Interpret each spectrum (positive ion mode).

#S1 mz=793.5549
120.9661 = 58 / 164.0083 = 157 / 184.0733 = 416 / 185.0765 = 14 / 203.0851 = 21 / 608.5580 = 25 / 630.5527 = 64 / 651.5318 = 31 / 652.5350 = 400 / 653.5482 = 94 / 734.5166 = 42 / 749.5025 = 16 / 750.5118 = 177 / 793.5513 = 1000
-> Ion formula probably C43H80NNaO8P+. What was isolated is the M+1 isotope of that ion. RT = 473 s Collision energy 21.

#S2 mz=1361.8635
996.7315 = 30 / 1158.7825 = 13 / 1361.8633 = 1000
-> C68H126N2NaO23+; most likely C68H126N2O23 as [M+Na]+. No structure assigned. RT = 473 s Collision energy 21.
Candidates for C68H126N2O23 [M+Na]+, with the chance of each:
iGb4Cer d18:1/24:0, CCCCCCCCCCCCCC=CC(O)C(COC1OC(CO)C(OC2OC(CO)C(O)C(OC3OC(CO)C(O)C(OC4OC(CO)C(O)C(O)C4NC(C)=O)C3O)C2O)C(O)C1O)NC(=O)CCCCCCCCCCCCCCCCCCCCCCC, p=5%
Gb4Cer d18:1/24:0, CCCCCCCCCCCCCC=CC(O)C(COC1OC(CO)C(OC2OC(CO)C(OC3OC(CO)C(O)C(OC4OC(CO)C(O)C(O)C4NC(C)=O)C3O)C(O)C2O)C(O)C1O)NC(=O)CCCCCCCCCCCCCCCCCCCCCCC, p=5%
none of these, p=90%
Peaks:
m/z 1361.8633 precursor
m/z 1158.7825 C60H113NNaO18+

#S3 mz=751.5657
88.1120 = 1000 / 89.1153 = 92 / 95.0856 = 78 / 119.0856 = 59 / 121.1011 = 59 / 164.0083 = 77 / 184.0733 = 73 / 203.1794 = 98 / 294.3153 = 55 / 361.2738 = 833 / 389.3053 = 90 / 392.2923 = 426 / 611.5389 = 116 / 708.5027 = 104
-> Not annotated. RT = 474 s Collision energy 21.

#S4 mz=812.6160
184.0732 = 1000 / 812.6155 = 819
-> C46H87NO8P+; most likely C46H86NO8P as [M+H]+. No structure assigned. Class: Glycerophospholipids. RT = 474 s Collision energy 21.
Peaks:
m/z 812.6155 precursor
m/z 184.0732 C5H15NO4P+

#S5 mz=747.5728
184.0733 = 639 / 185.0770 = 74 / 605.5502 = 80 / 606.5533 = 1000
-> Ion formula probably C41H81NO8P+. What was isolated is the M+1 isotope of that ion. RT = 474 s Collision energy 21.

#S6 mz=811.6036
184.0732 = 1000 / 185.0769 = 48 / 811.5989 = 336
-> [M+H]+ of PC 38:4, C46H84NO8P. What was isolated is the M+1 isotope of that ion. RT = 475 s Collision energy 21.

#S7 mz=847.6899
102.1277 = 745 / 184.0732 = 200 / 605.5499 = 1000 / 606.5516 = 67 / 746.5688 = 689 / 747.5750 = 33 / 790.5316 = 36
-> Tentatively the lipid PC 39:1 (C47H92NO8P, [M+NH4]+). RT = 476 s Collision energy 21.
Peaks:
m/z 746.5688 C41H81NO8P+
m/z 605.5499 C39H73O4+
m/z 184.0732 C5H15NO4P+
m/z 102.1277 C6H16N+

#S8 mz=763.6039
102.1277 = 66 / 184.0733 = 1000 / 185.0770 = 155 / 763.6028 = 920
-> Tentatively the lipid PC 34:0 (C42H84NO8P, [M+H]+). What was isolated is the M+1 isotope of that ion. RT = 476 s Collision energy 21.

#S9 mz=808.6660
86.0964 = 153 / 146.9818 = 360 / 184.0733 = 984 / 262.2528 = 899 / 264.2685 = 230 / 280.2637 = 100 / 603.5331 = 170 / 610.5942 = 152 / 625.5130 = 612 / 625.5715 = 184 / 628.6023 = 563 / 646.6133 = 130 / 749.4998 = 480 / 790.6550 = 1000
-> Losses from the precursor: H2O to 790.6550, C6H10O5 to 646.6133, C6H12O6 to 628.6023. RT = 476 s Collision energy 21.

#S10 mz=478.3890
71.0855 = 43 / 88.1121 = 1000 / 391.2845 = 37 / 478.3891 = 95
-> Ion formula probably C29H52NO4+. RT = 479 s Collision energy 21.
Peaks:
m/z 478.3891 precursor
m/z 88.1121 C5H14N+
m/z 71.0855 C5H11+

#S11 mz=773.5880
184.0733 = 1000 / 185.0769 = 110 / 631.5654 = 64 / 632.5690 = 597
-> Composition C43H83NO8P+; not identified further. Class: Glycerophospholipids. What was isolated is the M+1 isotope of that ion. The spectrum may be mixed. RT = 479 s Collision energy 21.

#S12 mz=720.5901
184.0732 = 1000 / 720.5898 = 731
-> Likely the lipid PC O-32:0 (C40H82NO7P, [M+H]+). RT = 480 s Collision energy 21.
Peaks:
m/z 720.5898 precursor
m/z 184.0732 C5H15NO4P+

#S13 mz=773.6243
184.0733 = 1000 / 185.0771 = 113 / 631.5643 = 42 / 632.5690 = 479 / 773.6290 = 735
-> Likely the lipid PC O-36:2 (C44H86NO7P, [M+H]+). What was isolated is the M+1 isotope of that ion. RT = 480 s Collision energy 21.

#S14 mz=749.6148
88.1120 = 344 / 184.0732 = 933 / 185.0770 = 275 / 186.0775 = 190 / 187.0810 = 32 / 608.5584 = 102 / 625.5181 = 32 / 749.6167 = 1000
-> Ion formula probably C41H86N2O7P+. Another ion of the same compound would help confirm this. RT = 480 s Collision energy 21.
Peaks:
m/z 749.6167 precursor
m/z 184.0732 C5H15NO4P+
m/z 88.1120 C5H14N+

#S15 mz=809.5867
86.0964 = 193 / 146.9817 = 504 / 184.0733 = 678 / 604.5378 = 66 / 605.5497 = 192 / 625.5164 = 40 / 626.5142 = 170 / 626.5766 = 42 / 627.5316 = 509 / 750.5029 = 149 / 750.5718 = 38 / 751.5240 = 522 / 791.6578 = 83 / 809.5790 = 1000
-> Ion formula probably C44H84NNaO8P+. Class: Glycerophospholipids. What was isolated is the M+1 isotope of that ion. RT = 481 s Collision energy 21.

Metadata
Organism: Homo sapiens; human cytomegalovirus
Acquired on: Thermo Orbitrap Exploris 240
Preparation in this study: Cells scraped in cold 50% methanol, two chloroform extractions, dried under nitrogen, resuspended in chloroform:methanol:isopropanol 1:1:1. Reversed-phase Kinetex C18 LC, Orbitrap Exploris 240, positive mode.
Method: positive mode, reversed phase C18
Material: cultured primary fibroblast cells
Time: 72 hours post infection
Strain: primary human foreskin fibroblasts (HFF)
Treatment: HCMV infection with vehicle (water)
Title: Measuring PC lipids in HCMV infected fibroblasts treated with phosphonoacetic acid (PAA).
